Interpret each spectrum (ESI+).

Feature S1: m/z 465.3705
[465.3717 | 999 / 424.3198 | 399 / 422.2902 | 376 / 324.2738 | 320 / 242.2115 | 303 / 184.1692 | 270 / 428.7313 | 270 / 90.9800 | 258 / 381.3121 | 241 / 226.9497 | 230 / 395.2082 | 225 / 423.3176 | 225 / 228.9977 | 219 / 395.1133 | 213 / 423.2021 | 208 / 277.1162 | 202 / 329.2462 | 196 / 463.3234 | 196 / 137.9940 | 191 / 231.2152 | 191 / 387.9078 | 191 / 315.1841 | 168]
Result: Neutral losses: C3H6 to 423.3176. RT 496 s.

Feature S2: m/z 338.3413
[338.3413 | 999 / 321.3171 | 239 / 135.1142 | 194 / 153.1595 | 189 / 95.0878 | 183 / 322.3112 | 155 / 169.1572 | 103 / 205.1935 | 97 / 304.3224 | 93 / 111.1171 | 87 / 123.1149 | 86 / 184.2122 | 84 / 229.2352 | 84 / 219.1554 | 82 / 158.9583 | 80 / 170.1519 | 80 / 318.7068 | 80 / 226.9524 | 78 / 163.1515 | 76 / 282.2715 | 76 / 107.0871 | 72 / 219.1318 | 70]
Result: Low-mass fragments fit 111.1171 C8H15+. RT 515 s.

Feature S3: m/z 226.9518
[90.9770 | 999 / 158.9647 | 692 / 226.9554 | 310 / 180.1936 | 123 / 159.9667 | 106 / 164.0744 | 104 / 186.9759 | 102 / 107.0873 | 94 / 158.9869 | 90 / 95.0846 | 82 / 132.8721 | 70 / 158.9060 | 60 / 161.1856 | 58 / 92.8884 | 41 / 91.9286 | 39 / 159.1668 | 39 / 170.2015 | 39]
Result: Reads as inorganic or metal-containing ion. RT 537 s.

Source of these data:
Sample origin: Homo sapiens
Mass spectrometer: maXis
This injection: clinical group: healthy; material: hand skin swab; method: C18 reverse phase, ESI positive, maXis; extract: ethanol-water (1:1)
Study: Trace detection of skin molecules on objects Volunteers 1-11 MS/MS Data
Tags: proteomics
Repository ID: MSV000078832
